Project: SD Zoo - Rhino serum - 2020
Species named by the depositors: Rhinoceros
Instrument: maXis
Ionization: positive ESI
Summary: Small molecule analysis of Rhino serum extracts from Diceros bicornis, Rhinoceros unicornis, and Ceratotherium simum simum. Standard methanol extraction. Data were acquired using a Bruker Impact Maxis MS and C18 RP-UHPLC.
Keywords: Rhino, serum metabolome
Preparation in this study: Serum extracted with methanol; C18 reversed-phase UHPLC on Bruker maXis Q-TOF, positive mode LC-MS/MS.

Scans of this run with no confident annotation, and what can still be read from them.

{"SpectrumId": 1, "PrecursorMz": 459.2236, "RtSeconds": 234, "ions": [[109.102, 67, "C8H13+"], [119.086, 21, "C9H11+"], [133.102, 41, "C10H13+"], [135.118, 92, "C10H15+"], [137.097, 41, "C9H13O+"], [151.149, 27, "C11H19+"], [175.149, 64, "C13H19+"], [193.159, 100, "C13H21O+"], [211.170, 90, "C13H23O2+"], [299.092, 58]]}
Tentatively CC1=CC(=O)CC(C)(C)C1CCC(C)OC1OC(COC(=O)CC(=O)O)C(O)C(O)C1O or a related isomer (C22H34O10, [M+H]+). (p = 0.67).
Candidates for C22H34O10 [M+H]+, with the chance of each: CC1=CC(=O)CC(C)(C)C1CCC(C)OC1OC(COC(=O)CC(=O)O)C(O)C(O)C1O 0.67 | not listed 0.33

{"SpectrumId": 2, "PrecursorMz": 1253.6184, "RtSeconds": 236, "ions": [[421.348, 68, "C30H45O+"], [422.352, 21], [437.342, 18, "C30H45O2+"], [439.359, 100, "C30H47O2+"], [440.362, 33], [455.355, 41, "C30H47O3+"], [456.360, 17], [457.368, 43, "C30H49O3+"], [473.364, 39, "C30H49O4+"], [649.398, 28]]}
C59H97O28+; most likely C59H96O28 as [M+H]+. No structure assigned. Likely class: Prenol lipids. (p = 0.87)

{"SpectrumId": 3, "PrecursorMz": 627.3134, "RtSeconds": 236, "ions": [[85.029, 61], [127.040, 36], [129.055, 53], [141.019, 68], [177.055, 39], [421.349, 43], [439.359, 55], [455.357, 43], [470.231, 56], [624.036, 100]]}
Low-mass fragments fit 141.019 C6H5O4+, 129.055 C6H9O3+, 127.040 C6H7O3+, 85.029 C4H5O2+.

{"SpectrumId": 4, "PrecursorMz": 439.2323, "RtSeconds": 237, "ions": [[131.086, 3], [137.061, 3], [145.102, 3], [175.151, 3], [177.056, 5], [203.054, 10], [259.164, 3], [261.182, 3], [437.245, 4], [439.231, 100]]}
Low-mass fragments fit 145.102 C11H13+, 131.086 C10H11+.

{"SpectrumId": 5, "PrecursorMz": 1137.5725, "RtSeconds": 238, "ions": [[141.019, 15, "C6H5O4+"], [147.067, 13, "C6H11O4+"], [425.344, 35, "C29H45O2+"], [437.344, 81, "C30H45O2+"], [438.346, 30], [439.351, 14], [453.337, 23, "C30H45O3+"], [455.353, 100, "C30H47O3+"], [456.354, 27], [473.363, 28, "C30H49O4+"]]}
C54H89O25+; most likely C54H88O25 as [M+H]+. No structure assigned. (p = 0.75)

{"SpectrumId": 6, "PrecursorMz": 527.2476, "RtSeconds": 239, "ions": [[123.118, 18, "C9H15+"], [137.133, 17, "C10H17+"], [245.065, 13, "C8H14NaO7+"], [247.134, 22, "C15H19O3+"], [279.193, 15], [287.039, 45, "C9H12NaO9+"], [289.054, 100, "C9H14NaO9+"], [291.268, 21, "C18H36NaO+"], [483.260, 16, "C23H40NaO9+ loss of CO2"], [527.248, 68, "C24H40NaO11+ precursor"]]}
C24H40NaO11+; most likely C24H40O11 as [M+Na]+. No structure assigned. (p = 0.73)

{"SpectrumId": 7, "PrecursorMz": 1107.5618, "RtSeconds": 243, "ions": [[397.312, 12, "C27H41O2+"], [419.333, 17, "C30H43O+"], [425.344, 35, "C29H45O2+"], [426.347, 11], [437.343, 79, "C30H45O2+"], [438.347, 25], [455.354, 100, "C30H47O3+"], [456.357, 31], [473.364, 53, "C30H49O4+"], [474.369, 16]]}
Tentatively CC1OC(OC2C(OC3C(OC4CCC5(C)C(CCC6(C)C5CC=C5C7CC(C)(CO)C(O)C(OC8OC(CO)C(O)C(O)C8O)C7(C)CCC56C)C4(C)CO)OC(C(=O)O)C(O)C3O)OCC(O)C2O)C(O)C(O)C1O or a related isomer (C53H86O24, [M+H]+). (p = 0.50)

{"SpectrumId": 8, "PrecursorMz": 1105.5452, "RtSeconds": 243, "ions": [[141.019, 15, "C6H5O4+"], [147.066, 16, "C6H11O4+"], [435.328, 26, "C30H43O2+"], [437.343, 16, "C30H45O2+"], [453.338, 100, "C30H45O3+"], [454.341, 32], [455.352, 21], [471.348, 86, "C30H47O4+"], [472.352, 27], [473.360, 13]]}
Tentatively CC1OC(OC2C(OC3C(OC4CCC5(C)C(CCC6(C)C5CC=C5C7CC(C)(C(=O)OC8OC(CO)C(O)C(O)C8O)CC(O)C7(C)CCC56C)C4(C)CO)OC(C(=O)O)C(O)C3O)OCC(O)C2O)C(O)C(O)C1O or a related isomer (C53H84O24, [M+H]+). (p = 0.52)

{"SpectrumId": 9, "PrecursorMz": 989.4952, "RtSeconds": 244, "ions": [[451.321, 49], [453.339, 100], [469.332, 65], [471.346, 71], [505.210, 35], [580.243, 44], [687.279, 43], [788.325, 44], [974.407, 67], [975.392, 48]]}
Composition C48H77O21+; not identified further. A better scan would help confirm this.

{"SpectrumId": 10, "PrecursorMz": 1121.5760, "RtSeconds": 246, "ions": [[141.019, 19, "C6H5O4+"], [147.066, 17, "C6H11O4+"], [421.347, 53, "C30H45O+"], [422.352, 17], [437.341, 21], [439.358, 100, "C30H47O2+"], [440.362, 31], [455.354, 14, "C30H47O3+"], [457.369, 100, "C30H49O3+"], [458.374, 32]]}
Tentatively CC1OC(OC2C(OC3C(OC4CCC5(C)C(CCC6(C)C5CC=C5C7CC(C)(C)C(O)C(OC8OC(CO)C(O)C(O)C8O)C7(C)CCC56C)C4(C)CO)OC(C(=O)O)C(O)C3O)OC(CO)C(O)C2O)C(O)C(O)C1O or a related isomer (C54H88O24, [M+H]+). Likely class: Prenol lipids. (p = 0.52)

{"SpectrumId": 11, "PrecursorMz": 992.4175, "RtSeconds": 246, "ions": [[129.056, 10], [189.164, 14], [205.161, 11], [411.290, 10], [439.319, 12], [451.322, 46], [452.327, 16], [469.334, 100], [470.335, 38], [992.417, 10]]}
Not annotated.

{"SpectrumId": 12, "PrecursorMz": 959.4882, "RtSeconds": 247, "ions": [[141.019, 27, "C6H5O4+"], [203.181, 13, "C15H23+"], [407.333, 13, "C29H43O+"], [413.307, 14, "C27H41O3+"], [435.328, 29, "C30H43O2+"], [441.339, 12, "C29H45O3+"], [453.338, 100, "C30H45O3+"], [454.342, 32], [471.348, 62, "C30H47O4+"], [472.352, 19]]}
Tentatively CC1(C)CCC2(C(=O)OC3OC(CO)C(O)C(O)C3O)CCC3(C)C(=CCC4C5(C)CC(O)C(OC6OC(C(=O)O)C(O)C(OC7OCC(O)C(O)C7O)C6O)C(C)(CO)C5CCC43C)C2C1 or a related isomer (C47H74O20, [M+H]+). (p = 0.52).
Candidates for C47H74O20 [M+H]+, with the chance of each: CC1(C)CCC2(C(=O)OC3OC(CO)C(O)C(O)C3O)CCC3(C)C(=CCC4C5(C)CC(O)C(OC6OC(C(=O)O)C(O)C(OC7OCC(O)C(O)C7O)C6O)C(C)(CO)C5CCC43C)C2C1 0.10 | not listed 0.90

{"SpectrumId": 13, "PrecursorMz": 663.2662, "RtSeconds": 249, "ions": [[215.108, 21, "C14H15O2+"], [307.154, 35, "C15H21N3O4+•"], [460.188, 24, "C26H26N3O5+"], [472.155, 30, "C31H22NO4+ loss of C3H17N3O6"], [473.158, 61, "C23H25N2O9+ loss of C11H14N2O"], [474.167, 57, "C26H24N3O6+ loss of C8H15NO4"], [504.177, 31], [505.187, 100, "C29H29O8+ loss of C5H10N4O2"], [506.193, 69, "C27H28N3O7+ loss of C7H11NO3"], [523.196, 22, "C27H29N3O8+•"]]}
Ion formula probably C34H39N4O10+. (p = 0.50)

{"SpectrumId": 14, "PrecursorMz": 209.1546, "RtSeconds": 249, "ions": [[91.055, 71, "C7H7+ loss of C6H14O2"], [105.070, 42, "C8H9+ loss of C5H12O2"], [107.086, 29, "C8H11+ loss of C5H10O2"], [109.065, 100, "C7H9O+ loss of C6H12O"], [109.102, 35, "C8H13+ loss of C5H8O2"], [122.074, 35], [123.081, 30, "C8H11O+ loss of C5H10O"], [133.101, 41, "C10H13+ loss of C3H8O2"], [135.082, 52, "C9H11O+ loss of C4H10O"], [137.097, 51, "C9H13O+ loss of C4H8O"]]}
C13H21O2+; most likely C13H20O2 as [M+H]+. No structure assigned. (p = 0.81)

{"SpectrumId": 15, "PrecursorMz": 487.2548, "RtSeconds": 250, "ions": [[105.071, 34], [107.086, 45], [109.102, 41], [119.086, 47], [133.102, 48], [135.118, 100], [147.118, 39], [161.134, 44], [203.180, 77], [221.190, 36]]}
Low-mass fragments fit 161.134 C12H17+, 147.118 C11H15+, 135.118 C10H15+, 133.102 C10H13+, 119.086 C9H11+, 109.102 C8H13+, 107.086 C8H11+, 105.071 C8H9+.

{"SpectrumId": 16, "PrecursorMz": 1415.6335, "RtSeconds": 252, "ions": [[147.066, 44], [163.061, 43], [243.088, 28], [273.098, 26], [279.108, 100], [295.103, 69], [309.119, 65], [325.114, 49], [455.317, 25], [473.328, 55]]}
Low-mass fragments fit 163.061 C6H11O5+, 147.066 C6H11O4+. Possible markers: 163.061 (hexose oxonium).

{"SpectrumId": 17, "PrecursorMz": 1237.5514, "RtSeconds": 255, "ions": [[147.066, 20, "C6H11O4+"], [225.077, 20, "C11H13O5+"], [243.086, 20, "C11H15O6+"], [265.093, 16, "C10H17O8+"], [279.108, 49, "C11H19O8+"], [437.306, 15, "C29H41O3+"], [455.317, 42, "C29H43O4+"], [473.328, 100, "C29H45O5+"], [474.332, 35], [501.323, 25, "C30H45O6+"]]}
C57H89O29+; most likely C57H88O29 as [M+H]+. No structure assigned. (p = 0.90).
Candidates for C57H88O29 [M+H]+, with the chance of each: CC1OC(OC2C(OC(=O)C34CCC(C)(C)CC3C3=CCC5C6(C)CC(O)C(OC7OC(C(=O)O)C(O)C(O)C7O)C(C)(C(=O)O)C6CCC5(C)C3(C)CC4O)OCC(O)C2O)C(O)C(O)C1OC1OCC(O)C(OC2OCC(O)(CO)C2O)C1O (in silico) 0.05 | CC1OC(OC2C(OC(=O)C34CCC(C)(C)CC3C3=CCC5C6(C)CC(O)C(OC7OC(C(=O)O)C(O)C(O)C7O)C(C)(C(=O)O)C6CCC5(C)C3(C)CC4O)OCC(O)C2O)C(O)C(OC2OCC(O)(CO)C2O)C1OC1OCC(O)C(O)C1O 0.04 | CC1OC(OC2C(OC(=O)C34CCC(C)(C)CC3C3=CCC5C6(C)CC(O)C(OC7OC(C(=O)O)C(O)C(O)C7O)C(C)(C(=O)O)C6CCC5(C)C3(C)CC4O)OCC(O)C2O)C(O)C(OC2OCC(O)C(O)C2O)C1OC1OCC(O)C(O)C1O 0.03 | not listed 0.88

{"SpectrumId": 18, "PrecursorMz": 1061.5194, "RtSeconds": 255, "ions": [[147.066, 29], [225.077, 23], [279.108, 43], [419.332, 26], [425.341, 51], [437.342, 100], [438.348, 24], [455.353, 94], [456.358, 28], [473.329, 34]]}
No annotation.

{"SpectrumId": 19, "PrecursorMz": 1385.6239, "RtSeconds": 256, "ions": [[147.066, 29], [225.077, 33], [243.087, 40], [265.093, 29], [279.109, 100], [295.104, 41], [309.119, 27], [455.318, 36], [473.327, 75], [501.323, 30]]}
Low-mass fragments fit 147.066 C6H11O4+.

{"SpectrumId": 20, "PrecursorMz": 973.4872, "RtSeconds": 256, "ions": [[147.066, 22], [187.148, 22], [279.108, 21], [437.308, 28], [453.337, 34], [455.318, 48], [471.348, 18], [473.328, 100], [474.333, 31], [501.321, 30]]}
No annotation.

{"SpectrumId": 21, "PrecursorMz": 1261.5861, "RtSeconds": 256, "ions": [[145.050, 77, "C6H9O4+"], [407.332, 21, "C29H43O+"], [423.327, 24, "C29H43O2+"], [435.328, 73, "C30H43O2+"], [436.331, 22], [453.338, 100, "C30H45O3+"], [454.341, 32], [597.380, 31], [615.391, 21], [791.423, 20, "C42H63O14+"]]}
Tentatively Ladyginoside D, CC1(C)CCC2(C(=O)OC3OC(COC4OC(CO)C(OC5OC(CO)C(O)C(O)C5O)C(O)C4O)C(O)C(O)C3O)CCC3(C)C(=CCC4C5(C)CCC(OC6OC(C(=O)O)C(OC7OC(CO)C(O)C(O)C7O)C(O)C6O)C(C)(CO)C5CCC43C)C2C1 or a related isomer (C60H96O30, [M+H-2H2O]+). (p = 0.51)

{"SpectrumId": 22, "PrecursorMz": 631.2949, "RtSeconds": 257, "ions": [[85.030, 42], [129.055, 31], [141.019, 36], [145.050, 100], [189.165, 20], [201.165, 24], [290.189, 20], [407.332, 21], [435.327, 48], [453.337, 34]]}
Low-mass fragments fit 141.019 C6H5O4+, 129.055 C6H9O3+.

{"SpectrumId": 23, "PrecursorMz": 915.4604, "RtSeconds": 257, "ions": [[141.018, 33, "C6H5O4+"], [149.133, 21, "C11H17+"], [203.180, 21, "C15H23+"], [419.333, 32, "C30H43O+"], [425.341, 43], [437.343, 100, "C30H45O2+"], [438.347, 30], [455.353, 60, "C30H47O3+"], [456.357, 23], [539.337, 29, "C33H47O6+"]]}
C45H71O19+; most likely C45H70O19 as [M+H]+. No structure assigned. (p = 0.80)

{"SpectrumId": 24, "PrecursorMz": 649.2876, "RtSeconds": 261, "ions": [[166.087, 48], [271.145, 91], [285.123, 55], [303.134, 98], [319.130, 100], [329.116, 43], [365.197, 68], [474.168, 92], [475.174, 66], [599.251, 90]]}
Low-mass fragments fit 166.087 C9H12NO2+.

{"SpectrumId": 25, "PrecursorMz": 975.5177, "RtSeconds": 262, "ions": [[141.020, 26, "C6H5O4+"], [203.181, 20, "C15H23+"], [425.342, 42, "C29H45O2+"], [437.343, 82, "C30H45O2+"], [438.347, 27], [455.354, 100, "C30H47O3+"], [456.357, 30], [457.334, 81, "C29H45O4+"], [473.364, 100, "C30H49O4+"], [474.369, 31]]}
C48H79O20+; most likely C48H78O20 as [M+H]+. No structure assigned. (p = 0.95).
Candidates for C48H78O20 [M+H]+, with the chance of each: CC1OC(OC2C(OC3C(OC4CCC5(C)C(CCC6(C)C5CC=C5C7CC(C)(CO)C(O)C(O)C7(C)CCC56C)C4(C)CO)OC(C(=O)O)C(O)C3O)OC(CO)C(O)C2O)C(O)C(O)C1O 0.24 | not listed 0.76

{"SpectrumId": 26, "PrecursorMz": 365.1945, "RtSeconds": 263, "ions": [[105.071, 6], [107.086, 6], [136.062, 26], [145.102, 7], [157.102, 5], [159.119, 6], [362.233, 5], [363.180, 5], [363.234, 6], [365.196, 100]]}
Ion formula probably C18H30NaO6+. The call may need more than this one scan.

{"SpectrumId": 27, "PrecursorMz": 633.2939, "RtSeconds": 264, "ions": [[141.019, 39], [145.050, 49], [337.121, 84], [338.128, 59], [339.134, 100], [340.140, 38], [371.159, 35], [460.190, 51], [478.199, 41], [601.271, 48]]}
Losses from the precursor: CH4O to 601.271. Tentative formulas, best first: C35H47NaO7P+ 0.12.

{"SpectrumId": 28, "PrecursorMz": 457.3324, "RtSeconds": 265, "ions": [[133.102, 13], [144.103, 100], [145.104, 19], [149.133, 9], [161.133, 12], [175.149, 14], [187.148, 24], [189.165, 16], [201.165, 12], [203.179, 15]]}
Low-mass fragments fit 161.133 C12H17+, 149.133 C11H17+, 144.103 C7H14NO2+, 133.102 C10H13+.

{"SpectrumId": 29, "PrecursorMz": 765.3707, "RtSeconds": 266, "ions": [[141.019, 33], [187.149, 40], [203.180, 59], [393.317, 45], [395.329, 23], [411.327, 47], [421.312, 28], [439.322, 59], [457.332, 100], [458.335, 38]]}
Low-mass fragments fit 141.019 C6H5O4+.

{"SpectrumId": 30, "PrecursorMz": 503.3374, "RtSeconds": 266, "ions": [[149.134, 20, "C11H17+"], [161.133, 16, "C12H17+"], [163.148, 20, "C12H19+"], [173.133, 18, "C13H17+"], [175.149, 21, "C13H19+"], [189.165, 22, "C14H21+"], [203.180, 100, "C15H23+"], [439.321, 24, "C29H43O3+ loss of CH2O2 + H2O"], [457.334, 19, "C29H45O4+ loss of CH2O2"], [501.318, 17]]}
Likely Medicagenic acid, CC1(C)CCC2(C(=O)O)CCC3(C)C(=CCC4C5(C)CC(O)C(O)C(C)(C(=O)O)C5CCC43C)C2C1 or a close isomer (C30H46O6, [M+H]+). (p = 0.83).
Candidates for C30H46O6 [M+H]+, with the chance of each: Medicagenic acid, CC1(C)CCC2(C(=O)O)CCC3(C)C(=CCC4C5(C)CC(O)C(O)C(C)(C(=O)O)C5CCC43C)C2C1 0.35 | not listed 0.65
